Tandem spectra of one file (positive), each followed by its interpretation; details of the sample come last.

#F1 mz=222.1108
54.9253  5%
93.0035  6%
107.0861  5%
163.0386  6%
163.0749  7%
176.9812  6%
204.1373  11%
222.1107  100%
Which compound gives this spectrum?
Composition C10H17NNaO3+; not identified further. Another ion of the same compound would help confirm this. Observed at 2.5 min.

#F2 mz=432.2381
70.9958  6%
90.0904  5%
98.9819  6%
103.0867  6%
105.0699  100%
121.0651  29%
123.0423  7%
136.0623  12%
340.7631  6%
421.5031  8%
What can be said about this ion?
Tentative composition C24H34NO6+. (p = 0.74). Observed at 5.0 min.
Peak assignments: 121.0651 C8H9O+; 105.0699 C8H9+

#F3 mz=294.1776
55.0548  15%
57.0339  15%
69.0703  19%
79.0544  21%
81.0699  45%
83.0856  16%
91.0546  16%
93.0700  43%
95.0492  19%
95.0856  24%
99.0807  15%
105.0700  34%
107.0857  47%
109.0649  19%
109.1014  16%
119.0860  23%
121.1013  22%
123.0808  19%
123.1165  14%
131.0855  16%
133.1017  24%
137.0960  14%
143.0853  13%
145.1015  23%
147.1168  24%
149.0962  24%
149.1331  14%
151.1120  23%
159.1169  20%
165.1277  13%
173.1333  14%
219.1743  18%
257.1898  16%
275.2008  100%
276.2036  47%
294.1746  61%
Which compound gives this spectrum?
Fragments with one fitting formula: 165.1277 C11H17O+, 151.1120 C10H15O+, 137.0960 C9H13O+, 123.1165 C9H15+, 123.0808 C8H11O+, 121.1013 C9H13+, 109.1014 C8H13+, 109.0649 C7H9O+, 107.0857 C8H11+, 99.0807 C6H11O+, 95.0856 C7H11+, 95.0492 C6H7O+, 93.0700 C7H9+, 91.0546 C7H7+, 83.0856 C6H11+, 81.0699 C6H9+, 79.0544 C6H7+, 69.0703 C5H9+, 57.0339 C3H5O+, 55.0548 C4H7+. Possible markers: 91.0546 (benzyl or tropylium). Observed at 3.9 min.

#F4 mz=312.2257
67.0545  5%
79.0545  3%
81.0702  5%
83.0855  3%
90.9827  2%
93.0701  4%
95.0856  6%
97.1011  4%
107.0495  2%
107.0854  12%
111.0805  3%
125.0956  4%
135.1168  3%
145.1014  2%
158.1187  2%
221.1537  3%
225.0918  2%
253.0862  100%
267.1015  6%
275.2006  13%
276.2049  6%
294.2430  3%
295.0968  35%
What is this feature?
Fragments with one fitting formula: 107.0854 C8H11+, 95.0856 C7H11+, 67.0545 C5H7+. Observed at 4.4 min.

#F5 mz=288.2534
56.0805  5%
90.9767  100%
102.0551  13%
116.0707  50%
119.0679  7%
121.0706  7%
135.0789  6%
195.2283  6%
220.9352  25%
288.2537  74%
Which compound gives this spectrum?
Tentative composition C16H34NO3+. Observed at 5.2 min.

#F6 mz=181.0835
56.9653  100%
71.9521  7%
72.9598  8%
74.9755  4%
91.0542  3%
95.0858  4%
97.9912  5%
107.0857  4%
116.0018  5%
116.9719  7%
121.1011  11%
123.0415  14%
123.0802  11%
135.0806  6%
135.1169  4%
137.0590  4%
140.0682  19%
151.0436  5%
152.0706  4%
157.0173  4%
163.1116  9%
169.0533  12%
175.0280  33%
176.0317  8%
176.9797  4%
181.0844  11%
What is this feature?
Tentative composition C8H14NaO3+. Possibly formed in the source. Much of the strong signal is not assigned to this ion. Observed at 4.5 min.

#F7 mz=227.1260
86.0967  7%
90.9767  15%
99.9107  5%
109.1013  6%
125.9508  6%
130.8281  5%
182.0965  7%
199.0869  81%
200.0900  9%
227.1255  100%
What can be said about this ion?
Fragments with one fitting formula: 109.1013 C8H13+, 86.0967 C5H12N+. Observed at 2.6 min.

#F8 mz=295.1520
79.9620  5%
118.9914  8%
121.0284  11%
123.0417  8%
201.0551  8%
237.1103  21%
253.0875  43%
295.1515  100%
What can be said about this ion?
Tentative composition C14H24NaO5+. This scan alone may not settle the call. Observed at 3.0 min.

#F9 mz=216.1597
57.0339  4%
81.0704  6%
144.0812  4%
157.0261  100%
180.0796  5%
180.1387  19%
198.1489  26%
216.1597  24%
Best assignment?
Tentative composition C11H22NO3+. Much of the strong signal is not assigned to this ion. Observed at 2.0 min.

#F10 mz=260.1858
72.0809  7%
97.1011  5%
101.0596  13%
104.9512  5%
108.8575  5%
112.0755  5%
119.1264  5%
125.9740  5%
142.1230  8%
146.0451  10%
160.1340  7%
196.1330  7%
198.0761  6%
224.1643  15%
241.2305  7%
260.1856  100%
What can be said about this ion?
Tentative composition C13H26NO4+. (p = 0.79). Observed at 2.2 min.
Peak assignments: 260.1856 C13H26NO4+ precursor; 224.1643 C13H22NO2+; 196.1330 C11H18NO2+; 160.1340 C8H18NO2+; 146.0451 C5H8NO4+; 142.1230 C8H16NO+; 112.0755 C6H10NO+; 101.0596 C5H9O2+; 97.1011 C7H13+; 72.0809 C4H10N+

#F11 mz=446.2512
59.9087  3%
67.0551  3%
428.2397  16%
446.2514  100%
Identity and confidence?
Tentative composition C23H37NNaO6+. This scan alone may not settle the call. Observed at 4.5 min.

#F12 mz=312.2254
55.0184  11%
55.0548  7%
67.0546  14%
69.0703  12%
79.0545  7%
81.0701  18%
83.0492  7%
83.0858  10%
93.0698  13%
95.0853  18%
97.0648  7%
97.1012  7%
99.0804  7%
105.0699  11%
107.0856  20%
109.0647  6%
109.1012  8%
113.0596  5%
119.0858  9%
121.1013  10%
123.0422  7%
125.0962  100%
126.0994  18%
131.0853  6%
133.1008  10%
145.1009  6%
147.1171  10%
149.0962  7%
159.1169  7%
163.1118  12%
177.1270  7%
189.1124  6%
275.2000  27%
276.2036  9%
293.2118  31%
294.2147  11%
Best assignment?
Fragments with one fitting formula: 109.1012 C8H13+, 109.0647 C7H9O+, 107.0856 C8H11+, 105.0699 C8H9+, 99.0804 C6H11O+, 97.1012 C7H13+, 97.0648 C6H9O+, 95.0853 C7H11+, 93.0698 C7H9+, 83.0858 C6H11+, 83.0492 C5H7O+, 81.0701 C6H9+, 79.0545 C6H7+, 69.0703 C5H9+, 67.0546 C5H7+, 55.0548 C4H7+, 55.0184 C3H3O+. Observed at 3.7 min.

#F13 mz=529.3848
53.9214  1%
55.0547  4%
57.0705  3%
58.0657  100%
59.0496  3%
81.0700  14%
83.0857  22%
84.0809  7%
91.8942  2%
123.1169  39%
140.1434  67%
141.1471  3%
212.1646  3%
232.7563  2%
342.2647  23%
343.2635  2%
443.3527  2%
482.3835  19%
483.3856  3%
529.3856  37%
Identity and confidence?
Ion C28H53N2O7+, likely [M+H]+ of C28H52N2O7; structure open. (p = 0.86). Observed at 5.1 min.
Peak assignments: 529.3856 C28H53N2O7+ precursor; 342.2647 C19H36NO4+; 140.1434 C9H18N+; 123.1169 C9H15+; 84.0809 C5H10N+; 83.0857 C6H11+; 81.0700 C6H9+; 58.0657 C3H8N+

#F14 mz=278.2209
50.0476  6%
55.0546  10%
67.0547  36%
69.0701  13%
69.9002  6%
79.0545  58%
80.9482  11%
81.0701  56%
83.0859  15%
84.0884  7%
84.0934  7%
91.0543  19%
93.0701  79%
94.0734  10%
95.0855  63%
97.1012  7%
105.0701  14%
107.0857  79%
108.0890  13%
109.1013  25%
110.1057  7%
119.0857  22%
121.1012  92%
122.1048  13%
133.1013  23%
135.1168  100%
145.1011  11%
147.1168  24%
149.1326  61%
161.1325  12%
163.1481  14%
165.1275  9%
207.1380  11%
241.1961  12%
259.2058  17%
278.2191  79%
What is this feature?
Fragments with one fitting formula: 165.1275 C11H17O+, 163.1481 C12H19+, 161.1325 C12H17+, 149.1326 C11H17+, 147.1168 C11H15+, 145.1011 C11H13+, 135.1168 C10H15+, 133.1013 C10H13+, 121.1012 C9H13+, 119.0857 C9H11+, 109.1013 C8H13+, 107.0857 C8H11+, 105.0701 C8H9+, 97.1012 C7H13+, 95.0855 C7H11+, 93.0701 C7H9+, 91.0543 C7H7+, 83.0859 C6H11+, 81.0701 C6H9+, 69.0701 C5H9+, 67.0547 C5H7+, 55.0546 C4H7+. Possible markers: 91.0543 (benzyl or tropylium). Observed at 4.1 min.

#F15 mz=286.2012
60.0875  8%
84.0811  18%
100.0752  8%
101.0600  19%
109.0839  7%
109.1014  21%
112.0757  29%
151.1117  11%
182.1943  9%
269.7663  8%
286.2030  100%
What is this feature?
Tentative composition C15H28NO4+. (p = 0.78). Observed at 2.3 min.
Peak assignments: 286.2030 C15H28NO4+ precursor; 151.1117 C10H15O+; 112.0757 C6H10NO+; 109.1014 C8H13+; 101.0600 C5H9O2+; 100.0752 C5H10NO+; 84.0811 C5H10N+

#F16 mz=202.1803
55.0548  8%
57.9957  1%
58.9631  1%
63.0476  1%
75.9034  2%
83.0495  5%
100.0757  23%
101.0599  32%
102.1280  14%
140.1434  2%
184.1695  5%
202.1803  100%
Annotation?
[M+H]+ of C11H23NO2; best candidate, uncertain: 5-(hexylamino)pentanoic acid, CCCCCCNCCCCC(=O)O. (p = 0.70). Observed at 2.6 min.
Peak assignments: 202.1803 C11H24NO2+ precursor; 184.1695 C11H22NO+; 140.1434 C9H18N+; 102.1280 C6H16N+; 101.0599 C5H9O2+; 100.0757 C5H10NO+; 83.0495 C5H7O+; 55.0548 C4H7+
Ranked candidates for C11H23NO2 [M+H]+: 70% 5-(hexylamino)pentanoic acid, CCCCCCNCCCCC(=O)O; 30% other

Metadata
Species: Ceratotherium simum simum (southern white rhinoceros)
Mass spectrometer: Q Exactive
Preparation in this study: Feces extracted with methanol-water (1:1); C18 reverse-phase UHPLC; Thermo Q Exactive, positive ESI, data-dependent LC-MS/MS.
Latitude and longitude as deposited: 32.88 N, 117.23 W
Setting: zoo
Method: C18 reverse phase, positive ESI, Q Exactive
Extract: methanol-water (1:1)
Sex: female
Health: healthy
Material: feces
Title: SD Zoo - Rhino fecal samples 2019
